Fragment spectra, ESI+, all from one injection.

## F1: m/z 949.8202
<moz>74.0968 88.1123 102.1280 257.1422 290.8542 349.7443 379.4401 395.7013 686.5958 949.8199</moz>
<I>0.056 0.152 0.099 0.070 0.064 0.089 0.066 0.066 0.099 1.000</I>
Ion formula C60H110NaO6+; adduct and structure open. Another ion of the same compound would help confirm this.

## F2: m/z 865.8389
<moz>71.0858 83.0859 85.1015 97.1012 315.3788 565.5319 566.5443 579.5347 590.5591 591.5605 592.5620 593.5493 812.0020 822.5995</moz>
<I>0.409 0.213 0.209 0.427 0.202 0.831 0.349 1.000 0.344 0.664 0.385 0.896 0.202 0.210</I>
By mass alone: 97.1012 C7H13+, 85.1015 C6H13+, 83.0859 C6H11+, 71.0858 C5H11+. No formula scored well. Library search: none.

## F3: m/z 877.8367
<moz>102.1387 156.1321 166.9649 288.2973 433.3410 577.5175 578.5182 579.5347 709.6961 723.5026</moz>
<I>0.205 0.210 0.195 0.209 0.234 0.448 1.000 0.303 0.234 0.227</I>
Best ion formula, uncertain: C55H109N2O5+. Another ion of the same compound would help confirm this.

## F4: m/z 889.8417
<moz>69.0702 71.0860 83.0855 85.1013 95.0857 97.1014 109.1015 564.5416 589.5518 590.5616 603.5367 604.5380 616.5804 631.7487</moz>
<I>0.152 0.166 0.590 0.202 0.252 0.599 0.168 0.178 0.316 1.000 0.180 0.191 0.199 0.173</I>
Best ion formula, uncertain: C57H110NO5+.

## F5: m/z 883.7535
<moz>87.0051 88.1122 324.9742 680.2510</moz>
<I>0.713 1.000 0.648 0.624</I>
Best ion formula, uncertain: C55H104KO5+. Another ion of the same compound would help confirm this.

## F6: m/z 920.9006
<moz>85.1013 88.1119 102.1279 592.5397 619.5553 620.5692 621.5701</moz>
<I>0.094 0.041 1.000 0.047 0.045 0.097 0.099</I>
By mass alone: 102.1279 C6H16N+, 85.1013 C6H13+. No formula scored well. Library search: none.

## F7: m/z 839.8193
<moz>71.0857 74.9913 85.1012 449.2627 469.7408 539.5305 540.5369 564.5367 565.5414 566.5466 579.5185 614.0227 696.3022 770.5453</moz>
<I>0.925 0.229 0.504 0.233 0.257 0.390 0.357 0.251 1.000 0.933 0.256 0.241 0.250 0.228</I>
By mass alone: 85.1012 C6H13+, 71.0857 C5H11+. No formula scored well. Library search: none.

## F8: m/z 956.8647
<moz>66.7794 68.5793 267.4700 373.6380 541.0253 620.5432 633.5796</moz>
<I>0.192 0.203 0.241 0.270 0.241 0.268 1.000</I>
Best ion formula, uncertain: C61H114NO6+.

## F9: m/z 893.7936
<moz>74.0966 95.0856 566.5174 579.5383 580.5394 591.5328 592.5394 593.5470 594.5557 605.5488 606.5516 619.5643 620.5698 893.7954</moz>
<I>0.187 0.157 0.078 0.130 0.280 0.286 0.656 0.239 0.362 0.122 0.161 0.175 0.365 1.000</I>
<assignment>"" "C7H11+" "" "C37H71O4+" "" "" "" "C36H74NaO4+" "" "" "" "" "" "C57H106NaO5+ precursor"</assignment>
Best ion formula, uncertain: C57H106NaO5+.

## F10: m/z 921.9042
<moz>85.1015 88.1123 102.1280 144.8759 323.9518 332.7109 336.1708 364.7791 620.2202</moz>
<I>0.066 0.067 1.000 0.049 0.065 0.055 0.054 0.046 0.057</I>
By mass alone: 102.1280 C6H16N+, 88.1123 C5H14N+, 85.1015 C6H13+. No formula scored well. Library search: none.

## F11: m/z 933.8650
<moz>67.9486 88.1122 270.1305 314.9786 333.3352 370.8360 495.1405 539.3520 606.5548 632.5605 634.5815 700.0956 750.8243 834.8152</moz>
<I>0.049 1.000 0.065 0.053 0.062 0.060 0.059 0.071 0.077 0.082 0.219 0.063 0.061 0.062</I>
<assignment>"" "C5H14N+" "" "" "" "" "" "" "" "C40H74NO4+" "" "" "" ""</assignment>
Best ion formula, uncertain: C58H113N2O6+. Another ion of the same compound would help confirm this. Confidence 0.63.

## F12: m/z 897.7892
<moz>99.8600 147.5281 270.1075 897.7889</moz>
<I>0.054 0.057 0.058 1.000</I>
Ion formula C56H106NaO6+; adduct and structure open. Another ion of the same compound would help confirm this.

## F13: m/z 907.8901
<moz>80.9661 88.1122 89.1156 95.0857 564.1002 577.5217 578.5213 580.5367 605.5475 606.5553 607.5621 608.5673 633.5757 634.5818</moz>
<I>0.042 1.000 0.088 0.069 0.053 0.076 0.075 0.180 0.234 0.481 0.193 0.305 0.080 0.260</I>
By mass alone: 95.0857 C7H11+, 88.1122 C5H14N+. No formula scored well. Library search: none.

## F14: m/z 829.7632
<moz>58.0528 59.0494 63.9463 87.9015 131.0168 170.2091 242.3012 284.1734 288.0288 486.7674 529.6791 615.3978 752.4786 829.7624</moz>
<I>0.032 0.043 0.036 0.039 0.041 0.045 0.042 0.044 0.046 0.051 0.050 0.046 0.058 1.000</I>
Ion formula C52H102NaO5+; adduct and structure open. Another ion of the same compound would help confirm this.

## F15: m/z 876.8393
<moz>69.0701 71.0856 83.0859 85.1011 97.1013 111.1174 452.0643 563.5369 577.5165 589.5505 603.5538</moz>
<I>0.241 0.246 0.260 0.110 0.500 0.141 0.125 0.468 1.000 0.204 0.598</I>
Ion formula C56H110NO5+; adduct and structure open.

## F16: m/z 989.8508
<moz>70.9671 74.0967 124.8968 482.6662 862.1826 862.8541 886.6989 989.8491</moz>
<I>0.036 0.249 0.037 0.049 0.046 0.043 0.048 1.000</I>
Ion formula C63H114NaO6+; adduct and structure open. Another ion of the same compound would help confirm this.

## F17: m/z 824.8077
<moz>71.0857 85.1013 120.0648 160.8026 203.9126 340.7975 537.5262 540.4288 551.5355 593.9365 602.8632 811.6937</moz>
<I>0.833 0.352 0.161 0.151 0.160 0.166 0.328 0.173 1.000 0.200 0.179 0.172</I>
Ion formula C52H106NO5+; adduct and structure open.

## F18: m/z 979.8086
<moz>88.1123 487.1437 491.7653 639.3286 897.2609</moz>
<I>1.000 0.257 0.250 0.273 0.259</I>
Ion formula C61H112KO6+; adduct and structure open. Another ion of the same compound would help confirm this. Some main peaks are unassigned, so the spectrum may be mixed.

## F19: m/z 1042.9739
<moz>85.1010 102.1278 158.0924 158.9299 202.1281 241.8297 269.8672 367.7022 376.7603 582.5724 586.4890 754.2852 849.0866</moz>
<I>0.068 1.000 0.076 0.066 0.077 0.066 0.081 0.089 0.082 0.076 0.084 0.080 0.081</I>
<assignment>"C6H13+" "" "" "" "" "" "" "" "" "" "" "" ""</assignment>
Best ion formula, uncertain: C67H128NO6+. Confidence 0.71.

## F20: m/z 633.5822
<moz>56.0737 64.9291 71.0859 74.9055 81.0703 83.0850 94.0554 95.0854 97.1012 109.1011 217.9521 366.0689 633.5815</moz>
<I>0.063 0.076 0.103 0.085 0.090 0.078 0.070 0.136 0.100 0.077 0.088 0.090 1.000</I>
<assignment>"" "" "C5H11+" "" "C6H9+" "C6H11+" "" "C7H11+" "C7H13+" "C8H13+" "" "" "C41H77O4+ precursor"</assignment>
Best ion formula, uncertain: C41H77O4+. Confidence 0.74.

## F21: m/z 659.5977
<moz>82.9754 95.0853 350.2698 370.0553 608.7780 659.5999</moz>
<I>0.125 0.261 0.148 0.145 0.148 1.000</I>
Best ion formula, uncertain: C43H79O4+.

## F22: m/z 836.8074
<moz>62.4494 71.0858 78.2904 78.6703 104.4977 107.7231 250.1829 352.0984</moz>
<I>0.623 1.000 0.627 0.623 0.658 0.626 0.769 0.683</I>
Best ion formula, uncertain: C53H106NO5+.

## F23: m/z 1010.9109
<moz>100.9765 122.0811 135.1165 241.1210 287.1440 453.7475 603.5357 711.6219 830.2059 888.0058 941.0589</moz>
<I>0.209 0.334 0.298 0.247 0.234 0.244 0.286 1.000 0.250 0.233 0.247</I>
Best ion formula, uncertain: C65H120NO6+.

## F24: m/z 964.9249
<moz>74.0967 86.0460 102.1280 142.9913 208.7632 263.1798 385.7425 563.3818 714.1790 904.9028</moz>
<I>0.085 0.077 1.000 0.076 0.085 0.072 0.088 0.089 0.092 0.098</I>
<assignment>"" "" "" "" "" "C20H23+" "" "" "" "C59H118NO4+ loss of C2H4O2"</assignment>
Best ion formula, uncertain: C61H122NO6+. Confidence 0.59.

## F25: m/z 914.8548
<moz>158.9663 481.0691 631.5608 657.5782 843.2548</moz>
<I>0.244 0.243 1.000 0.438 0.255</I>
Best ion formula, uncertain: C59H112NO5+. Another ion of the same compound would help confirm this.

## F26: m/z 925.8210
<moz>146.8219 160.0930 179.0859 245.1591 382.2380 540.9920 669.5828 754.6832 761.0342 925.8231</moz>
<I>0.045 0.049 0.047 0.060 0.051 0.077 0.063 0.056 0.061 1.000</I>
Ion formula C58H110NaO6+; adduct and structure open. Another ion of the same compound would help confirm this.

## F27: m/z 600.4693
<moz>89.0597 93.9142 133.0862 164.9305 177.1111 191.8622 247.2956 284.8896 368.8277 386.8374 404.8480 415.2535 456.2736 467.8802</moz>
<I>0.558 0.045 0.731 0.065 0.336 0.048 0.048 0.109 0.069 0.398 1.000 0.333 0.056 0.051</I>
Best ion formula, uncertain: C30H66NO10+. This spectrum alone may not be enough to confirm it.

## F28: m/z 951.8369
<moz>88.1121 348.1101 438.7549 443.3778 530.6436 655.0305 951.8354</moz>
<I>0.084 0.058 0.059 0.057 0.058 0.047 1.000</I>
Ion formula C60H112NaO6+; adduct and structure open. Another ion of the same compound would help confirm this.

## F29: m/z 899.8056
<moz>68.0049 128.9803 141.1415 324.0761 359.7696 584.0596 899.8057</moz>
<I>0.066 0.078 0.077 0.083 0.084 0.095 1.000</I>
Ion formula C56H108NaO6+; adduct and structure open. Another ion of the same compound would help confirm this.

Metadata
Source: Homo sapiens
MS platform: Thermo Q Exactive Orbitrap
Preparation in this study: Monophasic extraction from cell plates with butanol-methanol 1:1; reversed-phase Acquity CSH C18 (100 x 2.1 mm, 1.7 um) LC, Thermo Q Exactive Orbitrap, positive mode.
This injection: extract: butanol-methanol 1:1; genotype: wild type control; material: prostate cancer cells; strain: 22Rv1; chromatography: Reversed phase; Acquity CSH C18 (100 x 2.1mm, 1.7um)
Project: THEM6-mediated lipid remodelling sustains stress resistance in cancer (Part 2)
